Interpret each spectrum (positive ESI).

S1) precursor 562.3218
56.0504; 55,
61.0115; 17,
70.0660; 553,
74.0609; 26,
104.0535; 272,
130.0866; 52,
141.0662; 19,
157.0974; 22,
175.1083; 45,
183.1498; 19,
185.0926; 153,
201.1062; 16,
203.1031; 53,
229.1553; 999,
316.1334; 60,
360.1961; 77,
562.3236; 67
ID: Ion formula probably C26H45N5NaO7+. Another ion of the same compound would help confirm this. Retention time: 447 s.
Assigned peaks: 56.0504 C3H6N+; 70.0660 C4H8N+; 130.0866 C6H12NO2+; 175.1083 C7H15N2O3+; 185.0926 C8H13N2O3+; 203.1031 C8H15N2O4+; 229.1553 C11H21N2O3+; 360.1961 C24H26NO2+; 562.3236 precursor

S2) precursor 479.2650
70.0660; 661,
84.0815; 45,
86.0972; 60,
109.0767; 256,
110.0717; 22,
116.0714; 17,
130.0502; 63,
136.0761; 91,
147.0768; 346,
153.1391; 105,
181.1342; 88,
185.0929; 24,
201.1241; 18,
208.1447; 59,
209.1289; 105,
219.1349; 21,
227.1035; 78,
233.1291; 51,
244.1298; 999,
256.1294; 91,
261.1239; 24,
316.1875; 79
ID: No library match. Formula: undetermined. Fragments with one fitting formula: 153.1391 C9H17N2+, 147.0768 C5H11N2O3+, 136.0761 C8H10NO+, 130.0502 C5H8NO3+, 109.0767 C6H9N2+, 86.0972 C5H12N+. Retention time: 448 s.

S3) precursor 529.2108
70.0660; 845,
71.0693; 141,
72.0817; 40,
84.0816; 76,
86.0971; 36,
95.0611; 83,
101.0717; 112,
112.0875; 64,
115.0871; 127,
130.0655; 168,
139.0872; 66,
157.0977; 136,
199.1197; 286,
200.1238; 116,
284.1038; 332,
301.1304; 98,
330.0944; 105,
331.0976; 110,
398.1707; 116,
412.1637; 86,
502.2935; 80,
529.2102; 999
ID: C21H34N7O5S2+; most likely C21H33N7O5S2 as [M+H]+. No structure assigned. What was isolated is the M+1 isotope of that ion. Retention time: 449 s.

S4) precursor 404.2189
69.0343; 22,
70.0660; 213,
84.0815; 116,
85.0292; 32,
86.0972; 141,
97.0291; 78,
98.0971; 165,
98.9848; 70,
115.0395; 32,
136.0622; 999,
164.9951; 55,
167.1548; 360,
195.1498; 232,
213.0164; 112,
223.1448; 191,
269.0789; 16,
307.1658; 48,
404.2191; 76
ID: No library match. Formula: undetermined. Fragments with one fitting formula: 167.1548 C10H19N2+, 136.0622 C5H6N5+, 98.0971 C6H12N+, 97.0291 C5H5O2+, 86.0972 C5H12N+, 84.0815 C5H10N+. Commonly read as 136.0622 (protonated adenine), though other structures fit. Retention time: 449 s.

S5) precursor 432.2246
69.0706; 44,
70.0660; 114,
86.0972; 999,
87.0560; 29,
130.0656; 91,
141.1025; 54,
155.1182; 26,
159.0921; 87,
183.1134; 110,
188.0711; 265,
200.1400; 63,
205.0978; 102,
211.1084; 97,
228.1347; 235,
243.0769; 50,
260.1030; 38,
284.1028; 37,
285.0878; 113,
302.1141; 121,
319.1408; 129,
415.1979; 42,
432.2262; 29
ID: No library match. Candidate ion formulas, none certain: C21H30N5O5+, score 0.22. Fragments with one fitting formula: 159.0921 C10H11N2+, 141.1025 C7H13N2O+, 130.0656 C9H8N+, 86.0972 C5H12N+. Commonly read as 86.0972 (leucine or isoleucine immonium), though other structures fit. Retention time: 460 s.

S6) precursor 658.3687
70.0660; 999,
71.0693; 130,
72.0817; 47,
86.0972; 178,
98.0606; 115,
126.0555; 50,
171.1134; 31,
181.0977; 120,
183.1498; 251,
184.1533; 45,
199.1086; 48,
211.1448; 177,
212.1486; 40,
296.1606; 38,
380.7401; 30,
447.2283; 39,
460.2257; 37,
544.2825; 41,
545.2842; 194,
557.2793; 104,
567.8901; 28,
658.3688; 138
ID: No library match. Formula: undetermined. Fragments with one fitting formula: 126.0555 C6H8NO2+, 98.0606 C5H8NO+, 86.0972 C5H12N+. Commonly read as 86.0972 (leucine or isoleucine immonium), though other structures fit. Retention time: 461 s.

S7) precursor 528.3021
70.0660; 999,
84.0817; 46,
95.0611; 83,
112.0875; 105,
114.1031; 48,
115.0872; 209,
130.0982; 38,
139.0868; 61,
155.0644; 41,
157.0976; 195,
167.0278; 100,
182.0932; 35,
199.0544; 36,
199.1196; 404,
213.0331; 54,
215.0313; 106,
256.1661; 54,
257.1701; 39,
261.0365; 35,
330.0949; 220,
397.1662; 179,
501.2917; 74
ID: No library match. Formula: undetermined. Fragments with one fitting formula: 157.0976 C7H13N2O2+, 139.0868 C7H11N2O+, 115.0872 C5H11N2O+, 112.0875 C5H10N3+, 95.0611 C5H7N2+. Retention time: 461 s.

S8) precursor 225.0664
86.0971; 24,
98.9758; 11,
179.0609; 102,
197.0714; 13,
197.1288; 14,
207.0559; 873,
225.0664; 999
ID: [M+H]+ of C13H8N2O2; probably phenazine-1-carboxylic acid, O=C(O)c1cccc2nc3ccccc3nc12 or a near isomer. Likely class: Diazanaphthalenes. Retention time: 465 s.
Assigned peaks: 179.0609 C12H7N2+; 207.0559 C13H7N2O+; 225.0664 precursor
Possible structures for C13H8N2O2 [M+H]+ (probability): phenazine-1-carboxylic acid, O=C(O)c1cccc2nc3ccccc3nc12 (45%); something else (55%)

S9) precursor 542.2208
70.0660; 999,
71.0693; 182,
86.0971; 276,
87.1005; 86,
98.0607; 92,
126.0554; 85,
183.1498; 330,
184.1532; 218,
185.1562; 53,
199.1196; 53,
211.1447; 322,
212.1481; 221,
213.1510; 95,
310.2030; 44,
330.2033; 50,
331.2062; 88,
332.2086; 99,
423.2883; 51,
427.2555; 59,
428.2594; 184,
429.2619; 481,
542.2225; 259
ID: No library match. Formula: undetermined. Fragments with one fitting formula: 126.0554 C6H8NO2+, 98.0607 C5H8NO+, 86.0971 C5H12N+. Commonly read as 86.0971 (leucine or isoleucine immonium), though other structures fit. Retention time: 466 s.

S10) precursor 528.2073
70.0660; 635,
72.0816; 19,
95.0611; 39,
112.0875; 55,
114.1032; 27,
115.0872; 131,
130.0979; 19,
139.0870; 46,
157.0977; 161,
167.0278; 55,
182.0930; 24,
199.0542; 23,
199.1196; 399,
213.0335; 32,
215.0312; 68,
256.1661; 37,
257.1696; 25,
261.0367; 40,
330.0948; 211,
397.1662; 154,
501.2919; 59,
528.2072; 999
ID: [M+H]+ of C21H33N7O5S2; a weak lead is Pseudotetratide A, CSCCC(NC(=O)c1csc(C2CCCN2C(=O)C(CCCNC(=N)N)NC(C)=O)n1)C(=O)O or something close to it. Likely class: Carboxylic acids and derivatives. Retention time: 469 s.
Assigned peaks: 70.0660 C4H8N+; 95.0611 C5H7N2+; 112.0875 C5H10N3+; 114.1032 C5H12N3+; 115.0872 C5H11N2O+; 139.0870 C7H11N2O+; 157.0977 C7H13N2O2+; 167.0278 C7H7N2OS+; 199.1196 C8H15N4O2+; 256.1661 C12H22N3O3+; 330.0948 C13H20N3O3S2+; 397.1662 C16H25N6O4S+; 528.2072 precursor
Possible structures for C21H33N7O5S2 [M+H]+ (probability): Pseudotetratide A, CSCCC(NC(=O)c1csc(C2CCCN2C(=O)C(CCCNC(=N)N)NC(C)=O)n1)C(=O)O (42%); something else (58%)

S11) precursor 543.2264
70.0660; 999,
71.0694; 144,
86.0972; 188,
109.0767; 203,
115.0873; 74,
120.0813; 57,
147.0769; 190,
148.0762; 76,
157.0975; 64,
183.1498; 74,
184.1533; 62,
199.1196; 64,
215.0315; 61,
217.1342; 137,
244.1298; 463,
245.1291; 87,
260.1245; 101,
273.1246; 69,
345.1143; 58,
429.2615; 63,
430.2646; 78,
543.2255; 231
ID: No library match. Formula: undetermined. Fragments with one fitting formula: 157.0975 C7H13N2O2+, 147.0769 C5H11N2O3+, 120.0813 C8H10N+, 115.0873 C5H11N2O+, 109.0767 C6H9N2+, 86.0972 C5H12N+. Commonly read as 86.0972 (leucine or isoleucine immonium), though other structures fit. Retention time: 471 s.

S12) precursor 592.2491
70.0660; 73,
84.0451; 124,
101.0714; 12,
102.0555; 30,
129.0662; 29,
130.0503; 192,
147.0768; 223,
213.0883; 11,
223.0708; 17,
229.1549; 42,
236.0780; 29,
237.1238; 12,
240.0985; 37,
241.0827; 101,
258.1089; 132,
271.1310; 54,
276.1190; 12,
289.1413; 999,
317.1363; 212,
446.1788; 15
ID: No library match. Formula: undetermined. Fragments with one fitting formula: 147.0768 C5H11N2O3+, 130.0503 C5H8NO3+, 84.0451 C4H6NO+. Retention time: 476 s.

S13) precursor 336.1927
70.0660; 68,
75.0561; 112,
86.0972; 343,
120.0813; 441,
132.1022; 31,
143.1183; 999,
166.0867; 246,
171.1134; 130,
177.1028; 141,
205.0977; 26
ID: [M+H]+ of C17H25N3O4; a weak lead is Gly-Leu-Phe, CC(C)CC(NC(=O)CN)C(=O)NC(Cc1ccccc1)C(=O)O or something close to it. Retention time: 480 s.
Assigned peaks: 70.0660 C4H8N+; 75.0561 C2H7N2O+; 86.0972 C5H12N+; 120.0813 C8H10N+; 143.1183 C7H15N2O+; 166.0867 C9H12NO2+; 171.1134 C8H15N2O2+; 177.1028 C10H13N2O+
Possible structures for C17H25N3O4 [M+H]+ (probability): Gly-Leu-Phe, CC(C)CC(NC(=O)CN)C(=O)NC(Cc1ccccc1)C(=O)O (29%); Gly-Phe-Leu, CC(C)CC(NC(=O)C(Cc1ccccc1)NC(=O)CN)C(=O)O (5%); Gly-Phe-Ile, CCC(C)C(NC(=O)C(Cc1ccccc1)NC(=O)CN)C(=O)O (5%); Gly-Ile-Phe, CCC(C)C(NC(=O)CN)C(=O)NC(Cc1ccccc1)C(=O)O (5%); something else (56%)

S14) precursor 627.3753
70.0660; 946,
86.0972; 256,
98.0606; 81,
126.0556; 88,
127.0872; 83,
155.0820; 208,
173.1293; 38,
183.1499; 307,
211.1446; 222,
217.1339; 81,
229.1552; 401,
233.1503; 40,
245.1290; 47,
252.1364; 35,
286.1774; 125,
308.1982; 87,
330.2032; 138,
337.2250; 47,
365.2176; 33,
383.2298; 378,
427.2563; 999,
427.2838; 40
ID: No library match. Formula: undetermined. Fragments with one fitting formula: 155.0820 C7H11N2O2+, 127.0872 C6H11N2O+, 126.0556 C6H8NO2+, 98.0606 C5H8NO+, 86.0972 C5H12N+. Commonly read as 86.0972 (leucine or isoleucine immonium), though other structures fit. Retention time: 481 s.

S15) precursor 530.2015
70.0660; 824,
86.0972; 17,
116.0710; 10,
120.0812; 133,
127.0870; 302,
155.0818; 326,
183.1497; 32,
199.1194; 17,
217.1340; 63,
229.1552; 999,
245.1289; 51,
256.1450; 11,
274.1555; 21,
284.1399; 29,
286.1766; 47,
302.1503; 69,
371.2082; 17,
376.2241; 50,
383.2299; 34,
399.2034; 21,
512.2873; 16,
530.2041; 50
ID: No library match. Formula: undetermined. Fragments with one fitting formula: 155.0818 C7H11N2O2+, 127.0870 C6H11N2O+, 120.0812 C8H10N+. Retention time: 488 s.

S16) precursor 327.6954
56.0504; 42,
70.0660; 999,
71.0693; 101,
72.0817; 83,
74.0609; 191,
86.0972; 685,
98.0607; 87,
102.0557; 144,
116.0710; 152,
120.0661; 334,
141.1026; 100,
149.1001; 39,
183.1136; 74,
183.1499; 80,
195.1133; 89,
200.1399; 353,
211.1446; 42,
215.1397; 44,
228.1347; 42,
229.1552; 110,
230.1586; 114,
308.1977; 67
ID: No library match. Formula: undetermined. Fragments with one fitting formula: 120.0661 C4H10NO3+, 116.0710 C5H10NO2+, 102.0557 C4H8NO2+, 98.0607 C5H8NO+, 86.0972 C5H12N+. Commonly read as 86.0972 (leucine or isoleucine immonium), though other structures fit. Retention time: 488 s.

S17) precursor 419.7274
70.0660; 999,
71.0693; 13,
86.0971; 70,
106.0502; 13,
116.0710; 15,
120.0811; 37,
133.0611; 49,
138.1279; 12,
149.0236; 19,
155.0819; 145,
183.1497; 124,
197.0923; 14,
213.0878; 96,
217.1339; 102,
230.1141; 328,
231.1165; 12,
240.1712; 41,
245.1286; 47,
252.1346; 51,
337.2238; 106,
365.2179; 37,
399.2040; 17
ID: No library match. Formula: undetermined. Fragments with one fitting formula: 155.0819 C7H11N2O2+, 86.0971 C5H12N+. Retention time: 488 s.

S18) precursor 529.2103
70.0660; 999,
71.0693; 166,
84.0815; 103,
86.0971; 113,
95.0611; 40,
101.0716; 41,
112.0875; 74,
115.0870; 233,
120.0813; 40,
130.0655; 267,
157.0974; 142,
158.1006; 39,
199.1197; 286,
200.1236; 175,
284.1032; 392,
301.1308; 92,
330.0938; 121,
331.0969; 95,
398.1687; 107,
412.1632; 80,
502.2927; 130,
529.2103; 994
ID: C21H34N7O5S2+; most likely C21H33N7O5S2 as [M+H]+. No structure assigned. What was isolated is the M+1 isotope of that ion. Retention time: 490 s.

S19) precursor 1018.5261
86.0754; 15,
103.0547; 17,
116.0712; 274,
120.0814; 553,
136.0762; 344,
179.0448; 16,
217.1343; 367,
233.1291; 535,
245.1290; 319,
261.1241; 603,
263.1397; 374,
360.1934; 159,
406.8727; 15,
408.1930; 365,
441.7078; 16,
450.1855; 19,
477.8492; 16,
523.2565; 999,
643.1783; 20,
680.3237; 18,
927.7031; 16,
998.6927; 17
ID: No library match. Formula: undetermined. Fragments with one fitting formula: 136.0762 C8H10NO+, 120.0814 C8H10N+, 116.0712 C5H10NO2+. Commonly read as 136.0762 (tyrosine immonium), 120.0814 (phenylalanine immonium), though other structures fit. Retention time: 492 s.

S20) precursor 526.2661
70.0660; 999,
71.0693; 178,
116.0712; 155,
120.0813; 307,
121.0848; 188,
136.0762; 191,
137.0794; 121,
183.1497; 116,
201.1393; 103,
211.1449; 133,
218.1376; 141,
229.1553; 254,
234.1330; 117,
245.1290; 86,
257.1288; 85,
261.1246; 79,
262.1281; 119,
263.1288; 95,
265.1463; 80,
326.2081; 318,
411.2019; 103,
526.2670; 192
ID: Ion formula probably C25H37N5NaO6+. Another ion of the same compound would help confirm this. Retention time: 492 s.
Assigned peaks: 70.0660 C4H8N+; 116.0712 C5H10NO2+; 120.0813 C8H10N+; 136.0762 C8H10NO+; 137.0794 C4H10N4Na+; 183.1497 C10H19N2O+; 201.1393 C13H17N2+; 211.1449 C11H19N2O2+; 218.1376 C9H17N5Na+; 229.1553 C11H21N2O3+; 234.1330 C9H17N5NaO+; 245.1290 C14H17N2O2+; 257.1288 C15H17N2O2+; 261.1246 C14H17N2O3+; 262.1281 C10H17N5NaO2+; 263.1288 C15H19O4+; 265.1463 C16H17N4+; 326.2081 C16H28N3O4+; 411.2019 C20H28N4NaO4+; 526.2670 precursor

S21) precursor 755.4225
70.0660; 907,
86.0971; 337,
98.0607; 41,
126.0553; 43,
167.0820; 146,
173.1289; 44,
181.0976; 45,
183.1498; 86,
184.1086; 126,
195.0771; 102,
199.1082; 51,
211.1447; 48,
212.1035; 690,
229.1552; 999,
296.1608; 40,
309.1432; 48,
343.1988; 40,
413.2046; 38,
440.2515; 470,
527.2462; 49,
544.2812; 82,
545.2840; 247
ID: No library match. Formula: undetermined. Fragments with one fitting formula: 167.0820 C8H11N2O2+, 86.0971 C5H12N+. Commonly read as 86.0971 (leucine or isoleucine immonium), though other structures fit. Retention time: 495 s.

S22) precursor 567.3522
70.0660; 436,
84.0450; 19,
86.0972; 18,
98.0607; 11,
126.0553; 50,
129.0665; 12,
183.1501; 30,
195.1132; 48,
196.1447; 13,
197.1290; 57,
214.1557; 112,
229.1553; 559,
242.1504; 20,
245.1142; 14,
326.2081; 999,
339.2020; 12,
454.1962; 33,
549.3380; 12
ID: C27H47N6O7+; most likely C27H46N6O7 as [M+H]+. No structure assigned. Retention time: 507 s.
Assigned peaks: 70.0660 C4H8N+; 126.0553 C6H8NO2+; 195.1132 C10H15N2O2+; 197.1290 C10H17N2O2+; 214.1557 C10H20N3O2+; 229.1553 C11H21N2O3+; 326.2081 C16H28N3O4+
Possible structures for C27H46N6O7 [M+H]+ (probability): CCC(C)C(N)C(=O)N1CCCC1C(=O)NC(CCC(N)=O)C(=O)N1CCCC1C(=O)NC(C(=O)O)C(C)CC (in silico) (9%); CC(C)CC(NC(=O)C1CCCN1C(=O)C(CC(C)C)NC(=O)C(N)CCC(N)=O)C(=O)N1CCCC1C(=O)O (in silico) (6%); something else (85%)

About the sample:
Sample origin: Pseudomonas plecoglossicida
Instrument: Q Exactive
Preparation in this study: Strains cultured, extracted and analyzed by LC-MS/MS on a Q Exactive.
Strain: YNA158
Dataset: Tiny Earth JGI strains Batch 1
Keywords: Tiny Earth, JGI, Antibiotic Discovery
MassIVE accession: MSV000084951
